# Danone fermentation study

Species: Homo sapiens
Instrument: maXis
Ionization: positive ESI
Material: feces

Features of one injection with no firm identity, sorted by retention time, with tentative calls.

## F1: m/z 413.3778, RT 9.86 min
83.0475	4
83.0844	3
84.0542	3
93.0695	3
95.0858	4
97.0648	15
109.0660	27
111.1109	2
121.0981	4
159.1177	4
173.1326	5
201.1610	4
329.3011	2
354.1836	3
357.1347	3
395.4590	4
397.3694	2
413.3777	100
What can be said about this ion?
The ion is C29H49O+.

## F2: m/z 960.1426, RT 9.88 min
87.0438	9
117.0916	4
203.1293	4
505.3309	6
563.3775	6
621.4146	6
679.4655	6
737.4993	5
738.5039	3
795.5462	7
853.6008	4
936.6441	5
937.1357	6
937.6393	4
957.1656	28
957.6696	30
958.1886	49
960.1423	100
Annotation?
Low-mass fragments fit 117.0916 C6H13O2+, 87.0438 C4H7O2+.

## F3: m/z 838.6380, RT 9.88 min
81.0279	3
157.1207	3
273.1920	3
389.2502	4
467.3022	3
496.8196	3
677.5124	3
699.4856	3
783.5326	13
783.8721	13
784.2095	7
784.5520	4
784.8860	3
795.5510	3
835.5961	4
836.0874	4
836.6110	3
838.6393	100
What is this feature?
The ion is C46H89NNaO10+. This ion alone may not settle the call.

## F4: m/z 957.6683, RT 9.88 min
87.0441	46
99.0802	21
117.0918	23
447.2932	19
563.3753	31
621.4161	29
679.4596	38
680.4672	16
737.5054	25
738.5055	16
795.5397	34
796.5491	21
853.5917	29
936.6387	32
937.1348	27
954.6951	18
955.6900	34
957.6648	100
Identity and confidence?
Low-mass fragments fit 117.0918 C6H13O2+, 87.0441 C4H7O2+.

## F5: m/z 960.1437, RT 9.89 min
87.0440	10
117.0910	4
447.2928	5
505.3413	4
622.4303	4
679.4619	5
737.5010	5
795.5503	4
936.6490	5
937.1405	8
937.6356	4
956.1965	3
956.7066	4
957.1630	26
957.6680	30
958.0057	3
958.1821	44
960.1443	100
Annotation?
Low-mass fragments fit 117.0910 C6H13O2+, 87.0440 C4H7O2+.

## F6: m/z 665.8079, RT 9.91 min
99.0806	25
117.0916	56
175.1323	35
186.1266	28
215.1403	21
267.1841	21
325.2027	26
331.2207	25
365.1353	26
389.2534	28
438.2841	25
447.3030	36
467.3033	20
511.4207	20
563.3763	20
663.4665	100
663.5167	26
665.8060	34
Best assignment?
Likely inorganic or metal-containing ion. A better scan would help confirm this. (p = 0.69)

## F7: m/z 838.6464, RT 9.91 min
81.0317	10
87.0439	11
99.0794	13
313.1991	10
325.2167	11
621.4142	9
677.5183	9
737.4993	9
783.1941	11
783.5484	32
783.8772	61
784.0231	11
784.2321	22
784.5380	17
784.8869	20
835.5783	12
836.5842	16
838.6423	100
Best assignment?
Low-mass fragments fit 87.0439 C4H7O2+.

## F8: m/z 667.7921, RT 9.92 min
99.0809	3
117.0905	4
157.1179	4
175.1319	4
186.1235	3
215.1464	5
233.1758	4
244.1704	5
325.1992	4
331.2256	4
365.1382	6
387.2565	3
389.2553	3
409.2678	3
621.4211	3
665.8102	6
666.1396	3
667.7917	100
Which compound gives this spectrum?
Likely inorganic or metal-containing ion. A better scan would help confirm this. (p = 0.78)

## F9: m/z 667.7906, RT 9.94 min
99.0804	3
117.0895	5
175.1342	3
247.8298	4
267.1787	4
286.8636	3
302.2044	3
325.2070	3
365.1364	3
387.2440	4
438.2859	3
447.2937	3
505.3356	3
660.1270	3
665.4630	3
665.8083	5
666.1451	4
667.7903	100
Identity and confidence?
Likely inorganic or metal-containing ion. A better scan would help confirm this. (p = 0.78)

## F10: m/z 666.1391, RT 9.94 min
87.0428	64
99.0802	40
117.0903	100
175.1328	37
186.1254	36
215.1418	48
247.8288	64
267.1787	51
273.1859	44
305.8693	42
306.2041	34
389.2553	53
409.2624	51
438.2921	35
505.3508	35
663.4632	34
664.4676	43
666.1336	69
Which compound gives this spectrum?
Likely inorganic or metal-containing ion. A better scan would help confirm this. (p = 0.78)

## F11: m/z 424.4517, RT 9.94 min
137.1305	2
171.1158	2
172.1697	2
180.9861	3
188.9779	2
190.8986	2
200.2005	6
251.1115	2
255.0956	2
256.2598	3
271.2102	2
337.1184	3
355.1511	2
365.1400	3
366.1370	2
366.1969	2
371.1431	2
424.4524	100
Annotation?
Tentative composition C28H58NO+. A better scan would help confirm this.

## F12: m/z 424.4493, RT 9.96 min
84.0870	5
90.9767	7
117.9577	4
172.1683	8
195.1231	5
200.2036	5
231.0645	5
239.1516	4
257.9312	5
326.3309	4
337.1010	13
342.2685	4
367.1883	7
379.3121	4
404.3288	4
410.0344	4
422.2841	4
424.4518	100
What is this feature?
Tentative composition C28H58NO+. A better scan would help confirm this.

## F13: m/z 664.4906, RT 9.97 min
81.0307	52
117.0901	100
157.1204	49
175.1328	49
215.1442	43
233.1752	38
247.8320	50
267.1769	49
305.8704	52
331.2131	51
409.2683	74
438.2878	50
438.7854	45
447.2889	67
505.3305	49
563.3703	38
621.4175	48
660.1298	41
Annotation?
Tentative composition C35H71NO8P+.

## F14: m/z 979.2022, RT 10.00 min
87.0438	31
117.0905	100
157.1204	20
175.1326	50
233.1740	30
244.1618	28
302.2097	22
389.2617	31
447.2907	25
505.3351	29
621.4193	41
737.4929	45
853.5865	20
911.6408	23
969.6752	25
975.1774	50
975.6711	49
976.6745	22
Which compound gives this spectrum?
Low-mass fragments fit 87.0438 C4H7O2+.

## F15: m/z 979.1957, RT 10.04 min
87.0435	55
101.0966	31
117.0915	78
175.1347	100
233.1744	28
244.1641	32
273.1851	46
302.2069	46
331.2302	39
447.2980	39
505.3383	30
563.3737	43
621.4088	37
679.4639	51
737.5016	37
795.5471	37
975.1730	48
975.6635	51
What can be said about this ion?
Low-mass fragments fit 117.0915 C6H13O2+, 101.0966 C6H13O+, 87.0435 C4H7O2+.

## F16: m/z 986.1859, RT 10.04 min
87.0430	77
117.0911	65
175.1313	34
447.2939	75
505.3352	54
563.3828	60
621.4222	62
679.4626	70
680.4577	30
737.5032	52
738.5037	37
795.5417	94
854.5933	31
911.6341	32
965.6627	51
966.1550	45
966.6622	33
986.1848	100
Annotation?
Low-mass fragments fit 117.0911 C6H13O2+, 87.0430 C4H7O2+.

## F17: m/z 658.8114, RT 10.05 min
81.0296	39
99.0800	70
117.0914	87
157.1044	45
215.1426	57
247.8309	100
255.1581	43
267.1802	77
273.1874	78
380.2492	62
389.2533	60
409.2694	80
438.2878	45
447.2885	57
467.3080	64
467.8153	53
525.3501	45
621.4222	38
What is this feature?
Low-mass fragments fit 117.0914 C6H13O2+.

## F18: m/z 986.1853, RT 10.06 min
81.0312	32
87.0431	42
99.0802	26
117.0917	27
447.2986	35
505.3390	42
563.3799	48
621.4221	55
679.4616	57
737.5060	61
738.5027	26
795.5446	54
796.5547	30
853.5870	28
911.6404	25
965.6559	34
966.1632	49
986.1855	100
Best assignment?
Low-mass fragments fit 117.0917 C6H13O2+, 87.0431 C4H7O2+.

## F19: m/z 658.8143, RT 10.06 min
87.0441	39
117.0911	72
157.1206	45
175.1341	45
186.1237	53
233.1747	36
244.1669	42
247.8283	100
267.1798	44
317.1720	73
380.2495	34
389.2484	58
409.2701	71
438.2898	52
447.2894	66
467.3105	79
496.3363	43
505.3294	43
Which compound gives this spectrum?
Low-mass fragments fit 117.0911 C6H13O2+, 87.0441 C4H7O2+.

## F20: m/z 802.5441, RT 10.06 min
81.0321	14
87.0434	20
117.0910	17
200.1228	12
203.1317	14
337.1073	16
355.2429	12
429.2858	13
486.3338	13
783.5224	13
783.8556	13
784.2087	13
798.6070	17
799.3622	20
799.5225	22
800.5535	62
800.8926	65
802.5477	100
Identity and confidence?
Low-mass fragments fit 117.0910 C6H13O2+, 87.0434 C4H7O2+.

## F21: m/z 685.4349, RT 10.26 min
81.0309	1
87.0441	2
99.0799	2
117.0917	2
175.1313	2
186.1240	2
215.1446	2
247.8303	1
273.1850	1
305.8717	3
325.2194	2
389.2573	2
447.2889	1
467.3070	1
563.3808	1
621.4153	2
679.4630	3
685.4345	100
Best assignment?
Tentative composition C42H63NaO4P+. This ion alone may not settle the call.

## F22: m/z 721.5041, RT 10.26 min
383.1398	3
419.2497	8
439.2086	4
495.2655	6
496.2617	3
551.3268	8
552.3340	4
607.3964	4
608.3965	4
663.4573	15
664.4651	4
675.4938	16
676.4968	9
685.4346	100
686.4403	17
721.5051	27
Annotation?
Tentative composition C44H70N2O4P+. This ion alone may not settle the call. Some main peaks are unassigned, so the spectrum may be mixed.

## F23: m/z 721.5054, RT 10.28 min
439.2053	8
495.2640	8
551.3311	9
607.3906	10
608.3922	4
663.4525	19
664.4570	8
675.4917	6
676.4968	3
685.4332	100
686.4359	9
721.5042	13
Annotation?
Tentative composition C44H70N2O4P+. This ion alone may not settle the call. Some main peaks are unassigned, so the spectrum may be mixed.

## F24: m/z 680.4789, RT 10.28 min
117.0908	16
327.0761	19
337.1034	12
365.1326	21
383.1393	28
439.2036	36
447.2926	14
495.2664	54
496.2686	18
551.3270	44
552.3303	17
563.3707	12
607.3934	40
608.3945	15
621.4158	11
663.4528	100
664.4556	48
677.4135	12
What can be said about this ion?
[M+NH4]+ of C42H63O4P, probably Tris(2,4-di-tert-butylphenyl)phosphate, CC(C)(C)c1ccc(OP(=O)(Oc2ccc(C(C)(C)C)cc2C(C)(C)C)Oc2ccc(C(C)(C)C)cc2C(C)(C)C)c(C(C)(C)C)c1. Likely class: Organic phosphoric acids and derivatives. (p = 0.72).
Candidates for C42H63O4P [M+NH4]+, with the chance of each: Tris(2,4-di-tert-butylphenyl)phosphate, CC(C)(C)c1ccc(OP(=O)(Oc2ccc(C(C)(C)C)cc2C(C)(C)C)Oc2ccc(C(C)(C)C)cc2C(C)(C)C)c(C(C)(C)C)c1: 72%; something else: 28%
Assigned peaks: m/z 327.0761 C18H16O4P+; m/z 383.1393 C22H24O4P+; m/z 439.2036 C26H32O4P+; m/z 495.2664 C30H40O4P+; m/z 551.3270 C34H48O4P+; m/z 607.3934 C38H56O4P+ (C4H11N lost); m/z 663.4528 C42H64O4P+ (NH3 lost)

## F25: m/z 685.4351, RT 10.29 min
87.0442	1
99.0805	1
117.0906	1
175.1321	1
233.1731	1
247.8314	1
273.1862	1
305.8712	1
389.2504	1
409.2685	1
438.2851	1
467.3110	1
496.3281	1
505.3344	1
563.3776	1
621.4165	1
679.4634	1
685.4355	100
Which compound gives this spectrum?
Tentative composition C42H63NaO4P+. This ion alone may not settle the call.
